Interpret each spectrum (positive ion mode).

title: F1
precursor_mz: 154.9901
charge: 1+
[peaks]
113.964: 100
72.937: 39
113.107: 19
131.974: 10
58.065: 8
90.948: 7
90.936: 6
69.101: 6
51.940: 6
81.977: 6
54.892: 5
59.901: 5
Reads as inorganic or metal-containing ion. tR 351 s.

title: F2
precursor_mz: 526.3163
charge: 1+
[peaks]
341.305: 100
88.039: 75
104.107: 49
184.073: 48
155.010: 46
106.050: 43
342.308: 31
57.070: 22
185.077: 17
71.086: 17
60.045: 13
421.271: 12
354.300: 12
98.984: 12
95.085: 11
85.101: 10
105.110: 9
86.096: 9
A weak lead: LPS 18:0, C24H48NO9P, [M+H]+. tR 351 s.
Peaks:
  57.070: C4H9+
  60.045: C2H6NO+
  71.086: C5H11+
  85.101: C6H13+
  86.096: C5H12N+
  88.039: C3H6NO2+
  95.085: C7H11+
  98.984: H4O4P+
  104.107: C5H14NO+
  106.050: C3H8NO3+
  155.010: C3H8O5P+
  184.073: C5H15NO4P+
  341.305: C21H41O3+
  354.300: C21H40NO3+
  421.271: C21H42O6P+

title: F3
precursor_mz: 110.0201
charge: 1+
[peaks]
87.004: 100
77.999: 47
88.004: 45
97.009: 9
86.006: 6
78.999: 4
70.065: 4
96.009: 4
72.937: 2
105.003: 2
Probably not a sample metabolite as such: magnesium adduct ion, MgC2H4N3O+. A better scan would help confirm this. tR 352 s.

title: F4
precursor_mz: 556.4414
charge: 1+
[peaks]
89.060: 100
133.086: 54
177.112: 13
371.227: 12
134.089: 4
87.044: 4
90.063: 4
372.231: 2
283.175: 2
[M+NH4]+ of C28H58O9; probably Octaethylene glycol monododecyl ether, CCCCCCCCCCCCOCCOCCOCCOCCOCCOCCOCCOCCO or a near isomer. Likely class: Organooxygen compounds. tR 352 s.
Possible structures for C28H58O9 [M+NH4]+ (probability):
  Octaethylene glycol monododecyl ether, CCCCCCCCCCCCOCCOCCOCCOCCOCCOCCOCCOCCO 74%
  none of these 26%
Peaks:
  89.060: C4H9O2+
  133.086: C6H13O3+
  177.112: C8H17O4+
  371.227: C16H35O9+

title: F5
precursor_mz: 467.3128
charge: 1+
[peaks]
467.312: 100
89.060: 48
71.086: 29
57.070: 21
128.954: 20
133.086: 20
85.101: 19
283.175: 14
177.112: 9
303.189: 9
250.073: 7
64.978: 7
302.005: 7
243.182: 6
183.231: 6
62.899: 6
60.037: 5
Best ion formula, uncertain: C23H48O7P+. tR 352 s.
Possible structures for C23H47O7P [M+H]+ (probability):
  CCCCCCCCCCCCCCCCCCOCC(COP(=O)(O)C(=O)O)OC 39%
  [(2R)-2-methoxy-3-octadecoxypropoxy]carbonylphosphonic acid, CCCCCCCCCCCCCCCCCCOCC(COC(=O)P(=O)(O)O)OC 3%
  none of these 58%
Peaks:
  57.070: C4H9+
  71.086: C5H11+
  85.101: C6H13+
  89.060: C4H9O2+
  133.086: C6H13O3+
  177.112: C8H17O4+
  467.312: C23H48O7P+ precursor

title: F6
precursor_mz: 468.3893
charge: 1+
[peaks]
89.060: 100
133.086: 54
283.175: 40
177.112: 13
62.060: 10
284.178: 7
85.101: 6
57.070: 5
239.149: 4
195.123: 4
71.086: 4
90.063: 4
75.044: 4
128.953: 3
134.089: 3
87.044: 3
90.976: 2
Likely formula C24H50O7 ([M+NH4]+, ion C24H54NO7+). Likely class: Organooxygen compounds. tR 354 s.
Possible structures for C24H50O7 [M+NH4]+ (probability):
  Hexaethylene glycol monododecyl ether, CCCCCCCCCCCCOCCOCCOCCOCCOCCOCCO 15%
  CCCCCCCCCCC(C)OCCOCCOCCOCCOCCOCCO (in silico) 5%
  CCCCCCCC(CCCC)OCCOCCOCCOCCOCCOCCO 4%
  none of these 76%
Peaks:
  57.070: C4H9+
  71.086: C5H11+
  85.101: C6H13+
  195.123: C8H19O5+
  239.149: C10H23O6+
  283.175: C12H27O7+

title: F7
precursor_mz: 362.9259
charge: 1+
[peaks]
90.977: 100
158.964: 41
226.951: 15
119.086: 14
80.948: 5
Reads as inorganic or metal-containing ion. tR 354 s.

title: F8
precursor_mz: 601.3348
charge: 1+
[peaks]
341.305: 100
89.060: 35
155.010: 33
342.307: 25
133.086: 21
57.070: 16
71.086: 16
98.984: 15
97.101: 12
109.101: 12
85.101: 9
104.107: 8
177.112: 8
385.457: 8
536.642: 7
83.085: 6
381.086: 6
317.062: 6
A weak lead: LPI 18:0, C27H53O12P, [M+H]+. tR 355 s.
Peaks:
  57.070: C4H9+
  71.086: C5H11+
  83.085: C6H11+
  85.101: C6H13+
  89.060: C4H9O2+
  97.101: C7H13+
  98.984: H4O4P+
  109.101: C8H13+
  133.086: C6H13O3+
  155.010: C3H8O5P+
  177.112: C8H17O4+
  317.062: C9H18O10P+
  341.305: C21H41O3+

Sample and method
Sample origin: Mus sp.
MS platform: Q Exactive
Preparation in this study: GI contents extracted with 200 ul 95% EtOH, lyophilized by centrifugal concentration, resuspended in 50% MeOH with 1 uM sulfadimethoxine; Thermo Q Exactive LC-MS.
Material: large intestine lumen contents
Title: Mice GI lumen contents
Keywords: Metabolomics, Mice, Mice GI contents
